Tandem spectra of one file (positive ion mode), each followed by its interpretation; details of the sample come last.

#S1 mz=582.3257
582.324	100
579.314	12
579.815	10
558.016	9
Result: Tentative composition C31H44N5O6+. This scan alone may not settle the call. RT 244 s.

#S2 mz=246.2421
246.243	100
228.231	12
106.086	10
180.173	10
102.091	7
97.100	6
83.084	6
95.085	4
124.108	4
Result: Tentative composition C14H32NO2+. This scan alone may not settle the call. Estimated probability 0.81. RT 275 s.
Possible structures for C14H28O2 [M+NH4]+ (probability): Myristic acid, CCCCCCCCCCCCCC(=O)O (20%); other (80%)
Peak formulas, by exact mass: m/z 246.243 C14H32NO2+ (precursor); m/z 228.231 C14H30NO+ (loss of H2O); m/z 180.173 C12H22N+ (loss of C2H10O2); m/z 106.086 C4H12NO2+ (loss of C10H20); m/z 102.091 C5H12NO+ (loss of C9H20O); m/z 97.100 C7H13+ (loss of C7H19NO2); m/z 95.085 C7H11+ (loss of C7H21NO2); m/z 83.084 C6H11+ (loss of C8H21NO2)

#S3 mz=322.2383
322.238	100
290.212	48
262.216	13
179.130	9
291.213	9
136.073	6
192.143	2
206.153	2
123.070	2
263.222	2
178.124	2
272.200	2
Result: [M+H]+ of C19H31NO3; a weak lead is methyl 12-(5-hydroxy-6-methyl-2-pyridinyl)dodecanoate, COC(=O)CCCCCCCCCCCc1ccc(O)c(C)n1 or something close to it. Estimated probability 0.51. RT 289 s.
Possible structures for C19H31NO3 [M+H]+ (probability): methyl 12-(5-hydroxy-6-methyl-2-pyridinyl)dodecanoate, COC(=O)CCCCCCCCCCCc1ccc(O)c(C)n1 (27%); other (73%)
Peak formulas, by exact mass: m/z 322.238 C19H32NO3+ (precursor); m/z 290.212 C18H28NO2+ (loss of CH4O); m/z 262.216 C17H28NO+ (loss of C2H4O2); m/z 206.153 C13H20NO+ (loss of C6H12O2); m/z 179.130 C11H17NO+•

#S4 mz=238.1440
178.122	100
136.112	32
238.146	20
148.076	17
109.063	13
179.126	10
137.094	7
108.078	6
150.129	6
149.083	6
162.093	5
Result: C13H20NO3+; most likely C13H19NO3 as [M+H]+. No structure assigned. Estimated probability 0.85. RT 296 s.
Peak formulas, by exact mass: m/z 238.146 C13H20NO3+ (precursor); m/z 178.122 C11H16NO+ (loss of C2H4O2); m/z 148.076 C9H10NO+ (loss of C4H10O2); m/z 136.112 C9H14N+ (loss of C4H6O3)

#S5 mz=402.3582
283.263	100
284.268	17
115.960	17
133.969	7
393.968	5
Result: Tentative composition C23H48NO4+. Estimated probability 0.69. RT 417 s.
Possible structures (probability): 2-hexadecanoyloxyethyl-bis(2-hydroxyethyl)-methylazanium, CCCCCCCCCCCCCCCC(=O)OCC[N+](C)(CCO)CCO as [M]+ (24%); 2-[2-[2-(methylamino)ethoxy]ethoxy]ethyl hexadecanoate, CCCCCCCCCCCCCCCC(=O)OCCOCCOCCNC as [M+H]+ (5%); other (71%)
Peak formulas, by exact mass: m/z 283.263 C18H35O2+ (loss of C5H13NO2)

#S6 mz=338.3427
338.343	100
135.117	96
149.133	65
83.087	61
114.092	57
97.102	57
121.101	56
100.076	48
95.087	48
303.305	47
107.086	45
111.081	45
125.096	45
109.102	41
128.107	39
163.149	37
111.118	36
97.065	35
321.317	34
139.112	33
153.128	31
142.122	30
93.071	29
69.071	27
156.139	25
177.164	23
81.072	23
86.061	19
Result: A weak lead: FA 22:1 amide, C22H43NO, [M+H]+. Estimated probability 0.98. RT 554 s.
Peak formulas, by exact mass: m/z 338.343 C22H44NO+ (precursor); m/z 321.317 C22H41O+ (loss of NH3); m/z 303.305 C22H39+ (loss of H2O + NH3); m/z 177.164 C13H21+ (loss of C9H23NO); m/z 163.149 C12H19+ (loss of C10H25NO); m/z 156.139 C9H18NO+ (loss of C13H26); m/z 153.128 C10H17O+ (loss of C12H27N); m/z 149.133 C11H17+ (loss of C11H27NO); m/z 142.122 C8H16NO+ (loss of C14H28); m/z 139.112 C9H15O+ (loss of C13H29N); m/z 135.117 C10H15+; m/z 128.107 C7H14NO+; m/z 125.096 C8H13O+; m/z 121.101 C9H13+; m/z 114.092 C6H12NO+; m/z 111.118 C8H15+; m/z 111.081 C7H11O+; m/z 109.102 C8H13+; m/z 107.086 C8H11+; m/z 100.076 C5H10NO+; m/z 97.102 C7H13+; m/z 97.065 C6H9O+; m/z 93.071 C7H9+; m/z 86.061 C4H8NO+; m/z 83.087 C6H11+

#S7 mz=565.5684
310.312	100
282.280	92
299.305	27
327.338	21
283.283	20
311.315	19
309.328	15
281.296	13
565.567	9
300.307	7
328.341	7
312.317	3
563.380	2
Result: [M+H]+ of C36H72N2O2; probably N-[2-(hexadecanoylamino)ethyl]octadecanamide, CCCCCCCCCCCCCCCCCC(=O)NCCNC(=O)CCCCCCCCCCCCCCC or a near isomer. Likely class: Fatty Acyls. Estimated probability 0.73. RT 572 s.
Possible structures for C36H72N2O2 [M+H]+ (probability): N-[2-(hexadecanoylamino)ethyl]octadecanamide, CCCCCCCCCCCCCCCCCC(=O)NCCNC(=O)CCCCCCCCCCCCCCC (73%); other (27%)
Peak formulas, by exact mass: m/z 565.567 C36H73N2O2+ (precursor); m/z 327.338 C20H43N2O+; m/z 310.312 C20H40NO+; m/z 309.328 C20H41N2+; m/z 299.305 C18H39N2O+; m/z 282.280 C18H36NO+; m/z 281.296 C18H37N2+

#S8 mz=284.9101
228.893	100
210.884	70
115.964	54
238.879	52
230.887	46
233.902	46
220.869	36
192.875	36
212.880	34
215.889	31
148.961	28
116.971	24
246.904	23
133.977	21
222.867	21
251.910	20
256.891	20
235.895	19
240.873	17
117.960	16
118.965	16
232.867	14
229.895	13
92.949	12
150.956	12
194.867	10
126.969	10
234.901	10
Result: Likely inorganic or metal-containing ion. Estimated probability 0.80. RT 655 s.

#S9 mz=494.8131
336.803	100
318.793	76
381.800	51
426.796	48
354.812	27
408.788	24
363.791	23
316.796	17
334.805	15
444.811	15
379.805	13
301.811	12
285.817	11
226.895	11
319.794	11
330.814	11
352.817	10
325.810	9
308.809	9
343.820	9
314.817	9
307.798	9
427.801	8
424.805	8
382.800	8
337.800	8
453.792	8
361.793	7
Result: Likely inorganic or metal-containing ion. Estimated probability 0.80. RT 657 s.

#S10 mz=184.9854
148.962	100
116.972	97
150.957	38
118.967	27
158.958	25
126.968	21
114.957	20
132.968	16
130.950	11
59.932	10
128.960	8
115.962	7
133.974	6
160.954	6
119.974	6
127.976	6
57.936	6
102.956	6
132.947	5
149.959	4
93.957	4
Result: Likely inorganic or metal-containing ion. Estimated probability 0.80. RT 668 s.

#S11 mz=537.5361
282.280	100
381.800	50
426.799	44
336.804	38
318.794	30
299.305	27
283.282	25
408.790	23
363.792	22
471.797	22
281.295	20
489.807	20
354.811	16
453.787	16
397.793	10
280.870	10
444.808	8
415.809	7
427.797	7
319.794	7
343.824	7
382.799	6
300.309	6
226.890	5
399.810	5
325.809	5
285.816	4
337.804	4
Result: [M+H]+ of C34H68N2O2; a weak lead is N-[2-(hexadecanoylamino)ethyl]hexadecanamide, CCCCCCCCCCCCCCCC(=O)NCCNC(=O)CCCCCCCCCCCCCCC or something close to it. Much of the strong signal is not assigned to this ion. RT 684 s.

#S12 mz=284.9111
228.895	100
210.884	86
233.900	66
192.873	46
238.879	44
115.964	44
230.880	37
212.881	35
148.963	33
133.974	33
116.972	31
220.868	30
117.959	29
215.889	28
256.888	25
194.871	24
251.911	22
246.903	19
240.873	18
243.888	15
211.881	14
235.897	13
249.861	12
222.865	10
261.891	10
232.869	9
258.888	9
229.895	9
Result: Likely inorganic or metal-containing ion. Estimated probability 0.80. RT 687 s.

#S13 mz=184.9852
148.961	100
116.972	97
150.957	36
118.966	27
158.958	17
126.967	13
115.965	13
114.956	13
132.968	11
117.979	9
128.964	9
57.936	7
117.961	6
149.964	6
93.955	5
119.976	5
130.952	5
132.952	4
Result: Likely inorganic or metal-containing ion. Estimated probability 0.80. RT 702 s.

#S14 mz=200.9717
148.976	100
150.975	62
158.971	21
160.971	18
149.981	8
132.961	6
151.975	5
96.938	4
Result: Likely inorganic or metal-containing ion. Estimated probability 0.80. RT 728 s.

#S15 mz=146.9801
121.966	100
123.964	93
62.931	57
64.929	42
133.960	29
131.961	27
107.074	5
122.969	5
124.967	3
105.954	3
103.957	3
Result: Likely inorganic or metal-containing ion. Estimated probability 0.80. RT 729 s.

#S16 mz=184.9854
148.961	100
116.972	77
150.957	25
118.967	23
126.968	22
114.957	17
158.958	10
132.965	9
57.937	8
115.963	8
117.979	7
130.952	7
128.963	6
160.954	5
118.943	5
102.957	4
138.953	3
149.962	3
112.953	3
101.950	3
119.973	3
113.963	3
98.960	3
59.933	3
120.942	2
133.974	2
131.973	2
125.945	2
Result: Likely inorganic or metal-containing ion. Estimated probability 0.80. RT 733 s.

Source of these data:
Species: Mus musculus
Mass spectrometer: impact
Preparation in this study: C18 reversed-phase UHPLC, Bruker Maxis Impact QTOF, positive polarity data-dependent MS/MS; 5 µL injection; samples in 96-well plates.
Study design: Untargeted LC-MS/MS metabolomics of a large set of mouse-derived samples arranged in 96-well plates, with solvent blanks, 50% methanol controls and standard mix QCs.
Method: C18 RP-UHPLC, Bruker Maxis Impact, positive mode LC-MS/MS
